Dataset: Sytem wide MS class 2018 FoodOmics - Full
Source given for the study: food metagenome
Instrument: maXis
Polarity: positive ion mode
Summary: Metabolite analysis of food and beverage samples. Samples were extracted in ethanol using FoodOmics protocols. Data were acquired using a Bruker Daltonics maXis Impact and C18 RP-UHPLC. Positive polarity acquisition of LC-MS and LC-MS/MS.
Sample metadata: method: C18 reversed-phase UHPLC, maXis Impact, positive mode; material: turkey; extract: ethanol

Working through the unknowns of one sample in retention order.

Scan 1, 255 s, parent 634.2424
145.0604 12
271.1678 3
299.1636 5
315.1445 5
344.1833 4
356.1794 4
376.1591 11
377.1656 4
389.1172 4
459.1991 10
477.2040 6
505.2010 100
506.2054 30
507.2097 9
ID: Ion formula probably C30H40N3O10S+. This ion alone may not settle the call. Confidence 0.61.
Fragment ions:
- 505.2010: C25H33N2O7S+
- 377.1656: C23H25N2OS+
- 145.0604: C5H9N2O3+

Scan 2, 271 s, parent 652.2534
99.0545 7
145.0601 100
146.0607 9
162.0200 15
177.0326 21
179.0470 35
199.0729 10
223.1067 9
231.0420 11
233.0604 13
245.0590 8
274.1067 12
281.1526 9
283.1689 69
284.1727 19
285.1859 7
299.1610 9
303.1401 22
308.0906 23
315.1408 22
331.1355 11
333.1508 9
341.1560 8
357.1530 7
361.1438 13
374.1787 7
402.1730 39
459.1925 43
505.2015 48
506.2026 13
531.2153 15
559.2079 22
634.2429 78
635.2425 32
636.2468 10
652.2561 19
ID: Likely formula C30H41N3O11S ([M+H]+, ion C30H42N3O11S+). Confidence 0.75.
Fragment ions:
- 652.2561: C30H42N3O11S+ (precursor)
- 634.2429: C30H40N3O10S+ loss of H2O
- 559.2079: C28H35N2O8S+ loss of C2H7NO3
- 531.2153: C27H35N2O7S+
- 223.1067: C11H15N2O3+
- 199.0729: C5H15N2O4S+
- 145.0601: C5H9N2O3+
- 99.0545: C4H7N2O+

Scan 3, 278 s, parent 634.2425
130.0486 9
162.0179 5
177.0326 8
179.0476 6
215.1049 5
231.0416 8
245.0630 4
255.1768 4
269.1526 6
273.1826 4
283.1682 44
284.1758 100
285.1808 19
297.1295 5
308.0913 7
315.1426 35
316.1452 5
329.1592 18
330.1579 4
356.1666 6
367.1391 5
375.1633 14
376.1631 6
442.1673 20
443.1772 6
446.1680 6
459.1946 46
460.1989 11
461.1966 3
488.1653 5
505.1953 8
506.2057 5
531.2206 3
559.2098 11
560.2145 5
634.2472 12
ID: Ion formula probably C30H40N3O10S+. This ion alone may not settle the call. Confidence 0.62.
Fragment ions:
- 634.2472: C30H40N3O10S+ (precursor)
- 559.2098: C28H35N2O8S+ loss of C2H5NO2
- 329.1592: C16H25O7+
- 284.1758: C17H22N3O+
- 231.0416: C8H11N2O4S+
- 130.0486: C5H8NO3+

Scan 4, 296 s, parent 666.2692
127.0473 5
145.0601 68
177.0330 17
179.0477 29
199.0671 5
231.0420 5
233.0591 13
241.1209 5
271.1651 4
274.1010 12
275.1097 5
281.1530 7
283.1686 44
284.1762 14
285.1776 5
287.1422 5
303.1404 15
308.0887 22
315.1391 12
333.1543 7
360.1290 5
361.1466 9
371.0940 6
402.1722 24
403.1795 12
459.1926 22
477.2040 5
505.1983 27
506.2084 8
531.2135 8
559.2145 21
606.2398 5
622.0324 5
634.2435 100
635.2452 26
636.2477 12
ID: Losses from the precursor: CH4O to 634.2435. Small ions: 145.0601 C5H9N2O3+. Formula: undetermined. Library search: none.

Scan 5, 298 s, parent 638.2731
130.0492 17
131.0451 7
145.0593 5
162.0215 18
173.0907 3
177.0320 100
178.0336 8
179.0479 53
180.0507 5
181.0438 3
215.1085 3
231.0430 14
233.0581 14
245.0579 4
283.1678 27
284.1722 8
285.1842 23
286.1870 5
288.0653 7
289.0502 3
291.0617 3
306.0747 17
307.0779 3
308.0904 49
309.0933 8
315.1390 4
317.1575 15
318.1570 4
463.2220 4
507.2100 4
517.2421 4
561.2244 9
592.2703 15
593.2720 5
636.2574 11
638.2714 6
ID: Small ions: 145.0593 C5H9N2O3+, 130.0492 C5H8NO3+. Formula: undetermined. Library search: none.

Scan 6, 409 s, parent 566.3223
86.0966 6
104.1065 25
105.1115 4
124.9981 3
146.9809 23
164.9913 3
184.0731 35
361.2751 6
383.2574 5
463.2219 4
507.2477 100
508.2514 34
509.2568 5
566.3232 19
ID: Tentatively the lipid LPC 20:4 (C28H50NO7P, [M+Na]+). Confidence 0.57.
Fragment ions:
- 566.3232: C28H50NNaO7P+ (precursor)
- 507.2477: C25H41NaO7P+ loss of C3H9N
- 146.9809: C2H5NaO4P+
- 104.1065: C5H14NO+
- 86.0966: C5H12N+

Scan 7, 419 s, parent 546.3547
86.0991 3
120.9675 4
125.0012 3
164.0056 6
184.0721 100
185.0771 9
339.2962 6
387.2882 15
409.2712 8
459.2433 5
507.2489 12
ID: Likely formula C28H52NO7P ([M+H]+, ion C28H53NO7P+). Likely class: Glycerophospholipids. Confidence 0.93.
Fragment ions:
- 387.2882: C25H39O3+
- 184.0721: C5H15NO4P+
- 120.9675: C2H2O4P+

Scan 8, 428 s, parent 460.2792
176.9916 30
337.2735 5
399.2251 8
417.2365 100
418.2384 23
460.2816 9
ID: Tentatively the lipid LPE O-16:1 (C21H44NO6P, [M+Na]+). Confidence 0.54.
Fragment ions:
- 460.2816: C21H44NNaO6P+ (precursor)
- 417.2365: C19H39NaO6P+ loss of C2H5N
- 399.2251: C19H37NaO5P+ loss of C2H7NO
- 176.9916: C3H7NaO5P+
